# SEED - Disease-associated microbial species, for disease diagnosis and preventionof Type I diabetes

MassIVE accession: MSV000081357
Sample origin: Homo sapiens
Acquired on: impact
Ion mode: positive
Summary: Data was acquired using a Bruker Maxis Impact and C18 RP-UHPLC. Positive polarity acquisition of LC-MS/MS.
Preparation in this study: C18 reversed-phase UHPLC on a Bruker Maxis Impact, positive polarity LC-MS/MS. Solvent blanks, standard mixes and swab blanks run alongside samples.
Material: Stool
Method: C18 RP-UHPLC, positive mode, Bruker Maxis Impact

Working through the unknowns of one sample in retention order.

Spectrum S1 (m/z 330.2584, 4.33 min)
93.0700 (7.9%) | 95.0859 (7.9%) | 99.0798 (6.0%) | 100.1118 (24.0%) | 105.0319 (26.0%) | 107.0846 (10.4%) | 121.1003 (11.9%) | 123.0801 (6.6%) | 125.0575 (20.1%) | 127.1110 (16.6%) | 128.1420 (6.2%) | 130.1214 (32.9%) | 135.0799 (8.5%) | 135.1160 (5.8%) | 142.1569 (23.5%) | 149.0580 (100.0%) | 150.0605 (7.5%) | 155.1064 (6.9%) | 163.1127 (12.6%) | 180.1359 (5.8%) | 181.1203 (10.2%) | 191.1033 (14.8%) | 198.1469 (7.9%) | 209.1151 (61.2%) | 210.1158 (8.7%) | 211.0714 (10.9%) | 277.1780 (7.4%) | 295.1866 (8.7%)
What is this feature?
Fragments with one fitting formula: 100.1118 C6H14N+. Formula: undetermined. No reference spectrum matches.

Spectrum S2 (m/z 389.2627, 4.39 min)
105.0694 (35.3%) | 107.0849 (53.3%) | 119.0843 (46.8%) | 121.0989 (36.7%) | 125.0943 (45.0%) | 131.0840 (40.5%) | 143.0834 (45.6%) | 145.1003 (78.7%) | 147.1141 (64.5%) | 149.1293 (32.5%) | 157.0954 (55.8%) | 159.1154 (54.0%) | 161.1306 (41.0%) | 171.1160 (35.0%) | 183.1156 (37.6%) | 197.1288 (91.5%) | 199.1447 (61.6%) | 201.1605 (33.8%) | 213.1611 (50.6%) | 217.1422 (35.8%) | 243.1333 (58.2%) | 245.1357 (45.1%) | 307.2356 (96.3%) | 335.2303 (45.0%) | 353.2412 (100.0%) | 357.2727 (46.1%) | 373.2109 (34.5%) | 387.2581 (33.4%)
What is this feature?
Precursor loses 2 H2O to 353.2412, 3 H2O to 335.2303. Formula: undetermined. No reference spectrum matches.

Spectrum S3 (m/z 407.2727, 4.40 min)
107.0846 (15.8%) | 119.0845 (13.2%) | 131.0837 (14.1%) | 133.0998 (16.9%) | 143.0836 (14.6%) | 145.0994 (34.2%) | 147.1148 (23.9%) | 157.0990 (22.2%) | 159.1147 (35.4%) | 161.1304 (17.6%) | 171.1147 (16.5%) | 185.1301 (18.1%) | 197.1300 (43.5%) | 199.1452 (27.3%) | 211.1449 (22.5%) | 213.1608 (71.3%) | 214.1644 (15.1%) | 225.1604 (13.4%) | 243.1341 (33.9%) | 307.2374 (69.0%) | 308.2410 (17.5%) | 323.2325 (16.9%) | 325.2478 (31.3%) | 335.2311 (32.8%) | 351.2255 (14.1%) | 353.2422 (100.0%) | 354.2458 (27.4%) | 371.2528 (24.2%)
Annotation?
Precursor loses 2 H2O to 371.2528, 3 H2O to 353.2422. Formula: undetermined. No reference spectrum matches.

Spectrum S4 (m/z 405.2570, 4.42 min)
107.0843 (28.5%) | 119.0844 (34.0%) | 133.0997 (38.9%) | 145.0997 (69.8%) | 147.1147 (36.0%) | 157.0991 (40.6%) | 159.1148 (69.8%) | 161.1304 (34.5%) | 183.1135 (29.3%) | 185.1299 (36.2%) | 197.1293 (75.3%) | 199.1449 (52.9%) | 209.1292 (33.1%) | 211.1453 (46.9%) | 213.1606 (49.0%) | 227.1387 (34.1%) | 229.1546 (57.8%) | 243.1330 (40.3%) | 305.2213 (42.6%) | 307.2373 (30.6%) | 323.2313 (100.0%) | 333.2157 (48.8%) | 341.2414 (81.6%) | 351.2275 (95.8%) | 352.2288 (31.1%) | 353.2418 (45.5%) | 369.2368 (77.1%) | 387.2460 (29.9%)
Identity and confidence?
Precursor loses H2O to 387.2460, 2 H2O to 369.2368, 3 H2O to 351.2275, CH2O2 + H2O to 341.2414. Formula candidates: C19H37N2O7+ 0.17. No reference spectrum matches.

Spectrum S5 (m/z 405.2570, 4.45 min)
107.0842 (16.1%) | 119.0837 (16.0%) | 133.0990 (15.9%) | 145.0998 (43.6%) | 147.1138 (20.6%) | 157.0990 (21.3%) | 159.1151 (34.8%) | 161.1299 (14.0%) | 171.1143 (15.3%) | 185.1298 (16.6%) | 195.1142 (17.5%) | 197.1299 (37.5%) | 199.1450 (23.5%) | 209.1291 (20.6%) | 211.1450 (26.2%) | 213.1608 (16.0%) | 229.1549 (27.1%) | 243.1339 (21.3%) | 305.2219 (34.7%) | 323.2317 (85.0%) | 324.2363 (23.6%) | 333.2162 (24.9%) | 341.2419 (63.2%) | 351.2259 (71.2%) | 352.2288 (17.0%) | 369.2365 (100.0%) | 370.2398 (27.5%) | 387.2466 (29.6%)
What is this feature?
Precursor loses H2O to 387.2466, 2 H2O to 369.2365, 3 H2O to 351.2259, CH2O2 + H2O to 341.2419. Formula candidates: C19H37N2O7+ 0.13. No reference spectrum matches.

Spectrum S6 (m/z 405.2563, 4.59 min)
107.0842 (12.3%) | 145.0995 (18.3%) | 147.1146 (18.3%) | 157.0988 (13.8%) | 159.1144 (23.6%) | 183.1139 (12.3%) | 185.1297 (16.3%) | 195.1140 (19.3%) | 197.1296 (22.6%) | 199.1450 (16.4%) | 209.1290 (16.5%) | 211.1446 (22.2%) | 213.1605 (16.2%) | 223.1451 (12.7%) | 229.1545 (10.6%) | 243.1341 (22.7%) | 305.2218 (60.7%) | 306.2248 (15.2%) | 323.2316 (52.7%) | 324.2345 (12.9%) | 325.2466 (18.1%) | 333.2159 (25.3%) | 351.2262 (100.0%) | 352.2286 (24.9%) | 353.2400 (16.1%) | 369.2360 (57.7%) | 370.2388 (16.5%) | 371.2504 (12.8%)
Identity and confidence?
Precursor loses 2 H2O to 369.2360, 3 H2O to 351.2262. Formula: undetermined. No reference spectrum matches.

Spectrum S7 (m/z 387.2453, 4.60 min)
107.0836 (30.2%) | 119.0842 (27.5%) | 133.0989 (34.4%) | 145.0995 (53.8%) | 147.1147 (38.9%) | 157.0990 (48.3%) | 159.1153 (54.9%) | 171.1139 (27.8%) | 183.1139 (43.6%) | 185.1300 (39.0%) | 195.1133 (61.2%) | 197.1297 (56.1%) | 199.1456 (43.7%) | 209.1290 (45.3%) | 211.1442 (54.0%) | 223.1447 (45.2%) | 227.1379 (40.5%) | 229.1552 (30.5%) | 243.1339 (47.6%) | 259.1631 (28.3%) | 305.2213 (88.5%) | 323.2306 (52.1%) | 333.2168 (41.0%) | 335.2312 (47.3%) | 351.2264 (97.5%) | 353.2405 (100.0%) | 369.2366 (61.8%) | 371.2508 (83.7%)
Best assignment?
Precursor loses H2O to 369.2366, 2 H2O to 351.2264, 3 H2O to 333.2168, CH2O2 + H2O to 323.2306. Formula: undetermined. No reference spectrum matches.

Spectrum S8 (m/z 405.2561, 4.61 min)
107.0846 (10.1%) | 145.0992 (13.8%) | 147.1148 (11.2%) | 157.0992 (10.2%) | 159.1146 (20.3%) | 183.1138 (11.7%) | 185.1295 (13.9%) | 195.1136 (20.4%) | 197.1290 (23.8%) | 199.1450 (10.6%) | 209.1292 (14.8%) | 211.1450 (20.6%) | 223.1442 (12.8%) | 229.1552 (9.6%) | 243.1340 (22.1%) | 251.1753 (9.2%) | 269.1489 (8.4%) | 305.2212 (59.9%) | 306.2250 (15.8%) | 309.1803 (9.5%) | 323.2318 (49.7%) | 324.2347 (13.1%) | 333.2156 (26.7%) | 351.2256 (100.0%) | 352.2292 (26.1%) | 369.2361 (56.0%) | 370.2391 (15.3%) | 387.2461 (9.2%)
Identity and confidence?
Precursor loses 2 H2O to 369.2361, 3 H2O to 351.2256. Formula: undetermined. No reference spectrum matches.

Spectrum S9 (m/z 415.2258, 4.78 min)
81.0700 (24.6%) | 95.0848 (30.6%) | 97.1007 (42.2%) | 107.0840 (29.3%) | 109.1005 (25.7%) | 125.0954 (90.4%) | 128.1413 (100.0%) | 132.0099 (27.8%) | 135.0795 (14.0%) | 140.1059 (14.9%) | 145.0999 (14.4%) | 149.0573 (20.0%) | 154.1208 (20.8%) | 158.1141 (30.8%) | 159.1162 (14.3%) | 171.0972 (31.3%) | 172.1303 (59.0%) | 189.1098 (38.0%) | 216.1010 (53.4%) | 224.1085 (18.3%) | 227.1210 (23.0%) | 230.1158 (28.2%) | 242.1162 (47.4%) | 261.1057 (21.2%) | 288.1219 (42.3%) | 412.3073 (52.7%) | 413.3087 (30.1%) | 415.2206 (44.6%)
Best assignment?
Fragments with one fitting formula: 97.1007 C7H13+. Formula: undetermined. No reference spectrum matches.

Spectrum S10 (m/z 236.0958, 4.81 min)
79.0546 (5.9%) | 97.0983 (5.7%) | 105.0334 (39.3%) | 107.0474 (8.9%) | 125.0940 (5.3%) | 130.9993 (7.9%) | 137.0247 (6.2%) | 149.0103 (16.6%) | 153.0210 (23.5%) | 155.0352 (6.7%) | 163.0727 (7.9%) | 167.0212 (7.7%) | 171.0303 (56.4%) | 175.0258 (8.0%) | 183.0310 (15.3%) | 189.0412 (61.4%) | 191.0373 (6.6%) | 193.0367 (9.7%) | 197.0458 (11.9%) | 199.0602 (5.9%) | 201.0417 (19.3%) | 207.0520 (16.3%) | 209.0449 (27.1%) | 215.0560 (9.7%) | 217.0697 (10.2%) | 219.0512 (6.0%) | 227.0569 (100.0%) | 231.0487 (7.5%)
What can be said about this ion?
Reads as calcium adduct ion (CaC11H18NO2+). Confidence 0.69.

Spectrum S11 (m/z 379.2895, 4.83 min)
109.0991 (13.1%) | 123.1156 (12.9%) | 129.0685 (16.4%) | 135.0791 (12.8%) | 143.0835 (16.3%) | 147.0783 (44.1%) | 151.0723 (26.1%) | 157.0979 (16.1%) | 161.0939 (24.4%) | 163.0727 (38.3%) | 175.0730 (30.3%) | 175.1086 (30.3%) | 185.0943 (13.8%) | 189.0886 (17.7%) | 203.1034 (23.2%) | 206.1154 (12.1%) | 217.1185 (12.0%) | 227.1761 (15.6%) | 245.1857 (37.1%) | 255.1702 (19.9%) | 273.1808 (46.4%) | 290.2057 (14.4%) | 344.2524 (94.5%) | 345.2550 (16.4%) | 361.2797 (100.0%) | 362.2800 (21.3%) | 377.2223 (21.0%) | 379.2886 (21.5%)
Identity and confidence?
Precursor loses H2O to 361.2797, H2O + NH3 to 344.2524. Formula: undetermined. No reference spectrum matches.

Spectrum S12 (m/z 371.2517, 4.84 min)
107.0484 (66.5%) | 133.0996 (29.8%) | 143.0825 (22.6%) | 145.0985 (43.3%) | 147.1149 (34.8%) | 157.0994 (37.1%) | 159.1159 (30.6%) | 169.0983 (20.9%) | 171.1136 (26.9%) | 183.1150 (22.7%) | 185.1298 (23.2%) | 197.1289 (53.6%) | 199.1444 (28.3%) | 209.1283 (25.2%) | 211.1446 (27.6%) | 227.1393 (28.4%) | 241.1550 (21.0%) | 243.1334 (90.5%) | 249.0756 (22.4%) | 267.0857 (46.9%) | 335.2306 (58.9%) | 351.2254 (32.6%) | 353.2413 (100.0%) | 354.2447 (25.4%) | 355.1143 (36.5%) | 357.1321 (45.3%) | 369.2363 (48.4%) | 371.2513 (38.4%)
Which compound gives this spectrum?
Precursor loses H2O to 353.2413, 2 H2O to 335.2306. Formula: undetermined. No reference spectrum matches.

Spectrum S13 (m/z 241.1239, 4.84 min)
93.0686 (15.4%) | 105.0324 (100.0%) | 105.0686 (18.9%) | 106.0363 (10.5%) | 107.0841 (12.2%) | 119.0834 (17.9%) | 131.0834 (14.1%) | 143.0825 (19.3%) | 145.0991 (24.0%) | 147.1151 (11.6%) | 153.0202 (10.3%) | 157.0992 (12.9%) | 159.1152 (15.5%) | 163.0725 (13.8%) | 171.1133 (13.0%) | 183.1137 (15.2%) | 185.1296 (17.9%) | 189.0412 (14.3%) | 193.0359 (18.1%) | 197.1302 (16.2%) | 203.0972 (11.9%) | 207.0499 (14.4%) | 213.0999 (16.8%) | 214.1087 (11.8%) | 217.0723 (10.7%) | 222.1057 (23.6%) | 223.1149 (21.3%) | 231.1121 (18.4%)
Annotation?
Precursor loses H2O to 223.1149. Formula candidates: C16H17O2+ 0.79. Under C16H17O2+: assigned ions: 223.1149 C16H15O+, 105.0686 C8H9+, 105.0324 C7H5O+, 93.0686 C7H9+. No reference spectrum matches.

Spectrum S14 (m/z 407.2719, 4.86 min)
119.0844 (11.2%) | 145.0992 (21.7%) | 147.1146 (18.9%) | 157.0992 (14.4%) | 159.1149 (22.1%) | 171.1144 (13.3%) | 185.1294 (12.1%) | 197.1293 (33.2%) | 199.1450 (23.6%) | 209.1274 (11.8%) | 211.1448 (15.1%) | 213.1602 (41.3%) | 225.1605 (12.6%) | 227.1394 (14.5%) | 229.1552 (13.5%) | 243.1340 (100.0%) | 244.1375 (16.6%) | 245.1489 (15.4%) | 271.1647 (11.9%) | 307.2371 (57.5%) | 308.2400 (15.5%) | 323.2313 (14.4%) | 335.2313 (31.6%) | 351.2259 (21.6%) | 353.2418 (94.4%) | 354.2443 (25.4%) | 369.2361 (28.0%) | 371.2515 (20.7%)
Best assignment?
Precursor loses 2 H2O to 371.2515, 3 H2O to 353.2418. Formula: undetermined. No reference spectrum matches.

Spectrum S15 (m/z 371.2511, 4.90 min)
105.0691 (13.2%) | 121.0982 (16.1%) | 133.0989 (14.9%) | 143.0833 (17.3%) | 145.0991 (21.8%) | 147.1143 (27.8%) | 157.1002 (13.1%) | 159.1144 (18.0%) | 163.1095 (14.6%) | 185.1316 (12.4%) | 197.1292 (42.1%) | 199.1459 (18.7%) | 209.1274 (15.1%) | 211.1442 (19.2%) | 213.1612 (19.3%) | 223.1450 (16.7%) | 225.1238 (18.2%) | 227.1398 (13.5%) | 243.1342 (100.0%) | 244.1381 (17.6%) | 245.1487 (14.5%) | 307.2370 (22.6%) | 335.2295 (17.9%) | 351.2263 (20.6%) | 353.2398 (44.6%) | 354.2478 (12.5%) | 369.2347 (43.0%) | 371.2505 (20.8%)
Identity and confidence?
Precursor loses H2O to 353.2398, 2 H2O to 335.2295, CH2O2 + H2O to 307.2370. Formula: undetermined. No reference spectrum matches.

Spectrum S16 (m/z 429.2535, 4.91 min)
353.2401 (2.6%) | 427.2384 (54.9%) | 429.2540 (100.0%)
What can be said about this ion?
Formula candidates: C20H37N4O4S+ 0.08. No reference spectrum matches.

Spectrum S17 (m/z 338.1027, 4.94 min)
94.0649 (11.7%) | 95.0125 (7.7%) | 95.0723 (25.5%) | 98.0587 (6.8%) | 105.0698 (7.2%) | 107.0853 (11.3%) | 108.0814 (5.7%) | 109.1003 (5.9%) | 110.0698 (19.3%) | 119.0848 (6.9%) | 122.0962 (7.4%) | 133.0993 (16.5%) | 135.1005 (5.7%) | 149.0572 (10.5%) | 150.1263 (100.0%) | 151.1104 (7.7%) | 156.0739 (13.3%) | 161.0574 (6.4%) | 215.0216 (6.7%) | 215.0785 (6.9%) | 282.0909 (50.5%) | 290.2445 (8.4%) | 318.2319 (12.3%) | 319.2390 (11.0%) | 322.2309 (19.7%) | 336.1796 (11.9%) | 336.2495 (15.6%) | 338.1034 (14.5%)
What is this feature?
Fragments with one fitting formula: 135.1005 C6H15O3+. Formula: undetermined. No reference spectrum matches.

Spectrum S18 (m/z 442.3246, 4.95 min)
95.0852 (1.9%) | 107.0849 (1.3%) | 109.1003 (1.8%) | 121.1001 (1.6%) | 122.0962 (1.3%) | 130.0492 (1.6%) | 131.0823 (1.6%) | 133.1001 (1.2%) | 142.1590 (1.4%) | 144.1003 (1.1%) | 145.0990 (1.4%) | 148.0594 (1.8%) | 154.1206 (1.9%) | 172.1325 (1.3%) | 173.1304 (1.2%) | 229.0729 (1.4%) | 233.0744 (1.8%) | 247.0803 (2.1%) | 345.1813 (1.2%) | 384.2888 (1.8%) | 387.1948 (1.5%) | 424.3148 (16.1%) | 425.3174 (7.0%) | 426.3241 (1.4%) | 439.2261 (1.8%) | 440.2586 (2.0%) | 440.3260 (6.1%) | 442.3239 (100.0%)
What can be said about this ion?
Precursor loses H2O to 424.3148. Fragments with one fitting formula: 142.1590 C9H20N+. Formula: undetermined. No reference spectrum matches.

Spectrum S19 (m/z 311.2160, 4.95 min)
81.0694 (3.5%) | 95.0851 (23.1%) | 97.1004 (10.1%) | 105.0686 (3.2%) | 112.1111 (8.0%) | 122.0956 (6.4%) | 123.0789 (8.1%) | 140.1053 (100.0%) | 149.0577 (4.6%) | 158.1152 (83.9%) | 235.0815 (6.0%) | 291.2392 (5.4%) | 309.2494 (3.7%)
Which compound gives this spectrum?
Fragments with one fitting formula: 112.1111 C7H14N+, 97.1004 C7H13+. Formula: undetermined. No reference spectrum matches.
